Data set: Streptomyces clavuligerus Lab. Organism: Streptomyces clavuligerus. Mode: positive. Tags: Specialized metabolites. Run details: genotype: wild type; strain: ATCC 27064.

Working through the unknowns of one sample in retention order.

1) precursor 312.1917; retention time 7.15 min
296.124 13
268.202 37 C14H26N3O2+
268.130 5 C12H18N3O4+
213.123 8 C10H17N2O3+
201.087 5 C8H13N2O4+
199.134 11 C11H19O3+
199.108 9 C9H15N2O3+
198.132 6
197.128 7 C10H17N2O2+
173.092 5 C7H13N2O3+
171.140 11
171.113 11 C8H15N2O2+
170.137 13
169.134 20 C9H17N2O+
156.077 22 C6H10N3O2+
155.081 4 C7H11N2O2+
138.055 45 C7H8NO2+
136.062 39
117.074 6
116.071 20 C5H10NO2+
114.055 17 C5H8NO2+
112.087 9 C5H10N3+
110.072 100 C5H8N3+
102.056 7 C4H8NO2+
97.029 16 C5H5O2+
96.081 4 C6H10N+
95.061 18 C5H7N2+
86.097 19 C5H12N+
86.061 25 C4H8NO+
84.081 17 C5H10N+
84.045 7 C4H6NO+
83.061 9 C4H7N2+
74.061 4 C3H8NO+
72.081 15 C4H10N+
71.069 19
70.066 98 C4H8N+
What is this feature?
C15H26N3O4+; most likely C15H25N3O4 as [M+H]+. No structure assigned.

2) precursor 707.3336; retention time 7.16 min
479.186 5
276.107 5 C11H18NO7+
229.155 48 C11H21N2O3+
204.087 96 C8H14NO5+
186.076 32 C8H12NO4+
168.065 29 C8H10NO3+
144.065 16 C6H10NO3+
138.055 100 C7H8NO2+
126.055 26 C6H8NO2+
116.071 74 C5H10NO2+
98.060 5 C5H8NO+
96.045 5 C5H6NO+
86.097 37 C5H12N+
84.045 6 C4H6NO+
70.066 11 C4H8N+
What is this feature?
C30H51N4O15+; most likely C30H50N4O15 as [M+H]+. No structure assigned.

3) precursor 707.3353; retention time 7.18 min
276.107 4 C11H18NO7+
229.155 49 C11H21N2O3+
204.087 87 C8H14NO5+
186.076 28 C8H12NO4+
168.066 27 C8H10NO3+
144.066 18 C6H10NO3+
138.055 100 C7H8NO2+
126.055 24 C6H8NO2+
116.071 72 C5H10NO2+
96.045 4 C5H6NO+
86.097 37 C5H12N+
84.045 6 C4H6NO+
70.066 11 C4H8N+
Annotation?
C30H51N4O15+; most likely C30H50N4O15 as [M+H]+. No structure assigned.

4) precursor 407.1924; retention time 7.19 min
390.185 21
210.096 7
209.112 5
209.092 7 C10H13N2O3+
208.108 8 C10H14N3O2+
183.085 10
182.101 6
182.082 12 C9H12NO3+
181.117 6
181.097 12 C9H13N2O2+
180.113 9 C9H14N3O+
175.119 5 C6H15N4O2+
169.097 5 C8H13N2O2+
166.058 5
165.055 4 C9H9O3+
150.077 8 C5H12NO4+
137.079 6
136.076 15 C8H10NO+
128.107 4 C7H14NO+
116.071 8 C5H10NO2+
110.072 4 C5H8N3+
98.061 5 C5H8NO+
86.097 4 C5H12N+
84.081 9 C5H10N+
84.045 11 C4H6NO+
83.061 13 C4H7N2+
74.061 5 C3H8NO+
72.081 8 C4H10N+
71.069 12
70.066 100 C4H8N+
Which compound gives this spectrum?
[M+H]+ of C19H26N4O6; a weak lead is Gln-Pro-Tyr, NC(=O)CCC(N)C(=O)N1CCCC1C(=O)NC(Cc1ccc(O)cc1)C(=O)O or something close to it.
Ranked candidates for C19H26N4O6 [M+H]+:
- Gln-Pro-Tyr, NC(=O)CCC(N)C(=O)N1CCCC1C(=O)NC(Cc1ccc(O)cc1)C(=O)O: 0.20
- none of these: 0.80

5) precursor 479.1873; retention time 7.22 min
229.155 77 C11H21N2O3+
206.091 7
205.090 7
204.087 12 C8H14NO5+
186.076 8 C8H12NO4+
168.066 9 C8H10NO3+
144.065 9 C6H10NO3+
140.060 8
139.058 15
138.055 40 C7H8NO2+
137.046 27
136.076 4 C8H10NO+
126.055 11 C6H8NO2+
116.071 100 C5H10NO2+
110.072 6
86.097 46 C5H12N+
84.045 4 C4H6NO+
70.066 20 C4H8N+
What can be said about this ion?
Tentative composition C19H31N2O12+.

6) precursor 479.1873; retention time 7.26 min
253.093 13 C9H17O8+
229.155 84 C11H21N2O3+
206.092 7
205.090 6
204.087 10 C8H14NO5+
186.076 8 C8H12NO4+
168.066 9 C8H10NO3+
144.066 9 C6H10NO3+
140.060 7
139.058 15
138.055 42 C7H8NO2+
137.046 30
136.076 4 C8H10NO+
126.055 10 C6H8NO2+
120.081 5 C8H10N+
116.071 100 C5H10NO2+
110.072 23
96.045 4 C5H6NO+
86.097 44 C5H12N+
84.045 6 C4H6NO+
70.066 28 C4H8N+
Best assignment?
Tentative composition C19H31N2O12+.

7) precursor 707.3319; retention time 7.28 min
276.107 5 C11H18NO7+
229.155 49 C11H21N2O3+
204.087 94 C8H14NO5+
186.076 32 C8H12NO4+
168.066 28 C8H10NO3+
144.066 19 C6H10NO3+
138.055 100 C7H8NO2+
126.055 24 C6H8NO2+
116.071 74 C5H10NO2+
98.061 6 C5H8NO+
96.045 4 C5H6NO+
86.097 33 C5H12N+
84.045 6 C4H6NO+
70.066 15 C4H8N+
What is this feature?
C30H51N4O15+; most likely C30H50N4O15 as [M+H]+. No structure assigned.

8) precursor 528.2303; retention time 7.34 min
510.219 5 C22H32N5O9+
500.235 6 C21H34N5O9+
429.161 8 C17H25N4O9+
411.151 13 C17H23N4O8+
328.114 21 C13H18N3O7+
300.191 8 C14H26N3O4+
229.155 9 C11H21N2O3+
213.087 10 C9H13N2O4+
185.092 10 C8H13N2O3+
141.102 5 C7H13N2O+
129.103 9 C6H13N2O+
116.071 10 C5H10NO2+
86.097 7 C5H12N+
84.081 6 C5H10N+
72.082 6 C4H10N+
70.066 100 C4H8N+
Which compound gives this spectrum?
C22H34N5O10+; most likely C22H33N5O10 as [M+H]+. No structure assigned.

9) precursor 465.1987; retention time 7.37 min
465.196 4 C21H29N4O8+ precursor
322.143 13 C18H18N4O2+•
316.132 5
306.166 9 C12H24N3O6+
270.145 7 C12H20N3O4+
231.097 53 C9H15N2O5+
217.064 7
207.113 5 C11H15N2O2+
201.087 5 C8H13N2O4+
187.108 36 C8H15N2O3+
183.076 12 C8H11N2O3+
174.058 5
167.081 13 C8H11N2O2+
163.108 25 C6H15N2O3+
160.043 8
155.081 6 C7H11N2O2+
145.097 40 C6H13N2O2+
144.065 5 C6H10NO3+
143.081 12 C6H11N2O2+
136.076 27 C8H10NO+
128.053 6
115.087 7 C5H11N2O+
110.072 12 C5H8N3+
106.087 19 C4H12NO2+
98.060 6 C5H8NO+
97.076 5 C5H9N2+
88.076 15 C4H10NO+
71.050 8 C4H7O+
70.066 100 C4H8N+
What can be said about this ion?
Tentative composition C21H29N4O8+. The call may need more than this one scan.

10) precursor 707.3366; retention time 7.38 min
479.187 4 C19H31N2O12+
276.108 6 C11H18NO7+
229.155 55 C11H21N2O3+
204.087 93 C8H14NO5+
186.076 30 C8H12NO4+
168.065 32 C8H10NO3+
144.066 21 C6H10NO3+
138.055 100 C7H8NO2+
126.055 25 C6H8NO2+
116.071 78 C5H10NO2+
98.061 4 C5H8NO+
96.045 4 C5H6NO+
86.097 31 C5H12N+
84.045 6 C4H6NO+
70.066 16 C4H8N+
Which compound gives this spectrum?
C30H51N4O15+; most likely C30H50N4O15 as [M+H]+. No structure assigned.

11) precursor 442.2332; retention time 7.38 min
345.224 5
327.202 17
282.181 15 C14H24N3O3+
244.129 7 C10H18N3O4+
230.113 15 C9H16N3O4+
228.134 5 C10H18N3O3+
227.103 20 C10H15N2O4+
226.119 23 C10H16N3O3+
216.142 4
215.139 15 C10H19N2O3+
214.130 8
199.144 12 C10H19N2O2+
197.104 18
171.149 20 C9H19N2O+
169.109 12
155.081 9 C7H11N2O2+
140.143 8 C9H18N+
140.082 6 C6H10N3O+
129.102 15 C6H13N2O+
127.087 7 C6H11N2O+
116.071 34 C5H10NO2+
115.087 8 C5H11N2O+
112.087 10 C5H10N3+
110.072 18 C5H8N3+
101.071 35 C4H9N2O+
86.097 28 C5H12N+
84.081 22 C5H10N+
84.045 30 C4H6NO+
83.061 8 C4H7N2+
72.081 55 C4H10N+
71.069 6
70.066 100 C4H8N+
Identity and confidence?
Tentative composition C24H32N3O5+.

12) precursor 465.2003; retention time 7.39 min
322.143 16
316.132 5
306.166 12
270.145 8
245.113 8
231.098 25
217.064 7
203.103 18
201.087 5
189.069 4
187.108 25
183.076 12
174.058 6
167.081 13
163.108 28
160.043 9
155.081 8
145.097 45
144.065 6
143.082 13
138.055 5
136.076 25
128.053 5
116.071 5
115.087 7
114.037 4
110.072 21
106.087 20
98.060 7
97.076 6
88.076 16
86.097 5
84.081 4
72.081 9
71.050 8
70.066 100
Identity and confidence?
Low-mass fragments fit 167.081 C8H11N2O2+, 163.108 C6H15N2O3+, 155.081 C7H11N2O2+, 145.097 C6H13N2O2+, 144.065 C6H10NO3+, 143.082 C6H11N2O2+, 136.076 C8H10NO+, 115.087 C5H11N2O+, 110.072 C5H8N3+, 106.087 C4H12NO2+, 98.060 C5H8NO+, 97.076 C5H9N2+, 88.076 C4H10NO+, 86.097 C5H12N+. Often a marker: 136.076 (tyrosine immonium), 110.072 (histidine immonium); isomers are possible. No formula scored well. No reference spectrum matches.

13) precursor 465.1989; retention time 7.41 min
465.198 6 C21H29N4O8+ precursor
350.145 4
322.144 6 C20H20NO3+
306.166 5 C12H24N3O6+
245.113 35 C10H17N2O5+
237.135 11 C11H17N4O2+
231.098 9 C9H15N2O5+
229.155 9 C11H21N2O3+
220.108 6 C11H14N3O2+
203.103 18 C8H15N2O4+
193.097 4 C10H13N2O2+
187.108 13 C8H15N2O3+
183.077 4 C8H11N2O3+
167.081 5 C8H11N2O2+
166.061 7 C7H8N3O2+
163.108 11 C6H15N2O3+
155.082 4 C7H11N2O2+
145.097 16 C6H13N2O2+
143.082 5 C6H11N2O2+
136.076 23 C8H10NO+
116.071 4 C5H10NO2+
110.072 37 C5H8N3+
106.087 7 C4H12NO2+
88.076 6 C4H10NO+
86.097 4 C5H12N+
72.081 8 C4H10N+
70.066 100 C4H8N+
What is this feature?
Tentative composition C21H29N4O8+. The call may need more than this one scan.

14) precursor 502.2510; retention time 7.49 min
383.192 7 C17H27N4O6+
355.197 9
330.202 18 C15H28N3O5+
270.108 22 C11H16N3O5+
260.197 5 C12H26N3O3+
215.139 6 C10H19N2O3+
211.144 15 C11H19N2O2+
183.149 44 C10H19N2O+
129.102 11 C6H13N2O+
127.050 7 C5H7N2O2+
116.071 5 C5H10NO2+
115.087 5 C5H11N2O+
86.097 29 C5H12N+
84.081 11 C5H10N+
72.081 5 C4H10N+
70.066 100 C4H8N+
Identity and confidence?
Tentative composition C21H36N5O9+. This scan alone may not settle the call.

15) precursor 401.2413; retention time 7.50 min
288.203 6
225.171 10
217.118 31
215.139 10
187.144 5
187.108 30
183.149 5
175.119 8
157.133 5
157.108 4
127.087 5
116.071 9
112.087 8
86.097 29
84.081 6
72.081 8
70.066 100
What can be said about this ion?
Low-mass fragments fit 127.087 C6H11N2O+, 116.071 C5H10NO2+, 112.087 C5H10N3+, 86.097 C5H12N+, 84.081 C5H10N+. Often a marker: 86.097 (leucine or isoleucine immonium); isomers are possible. No formula scored well. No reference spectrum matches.
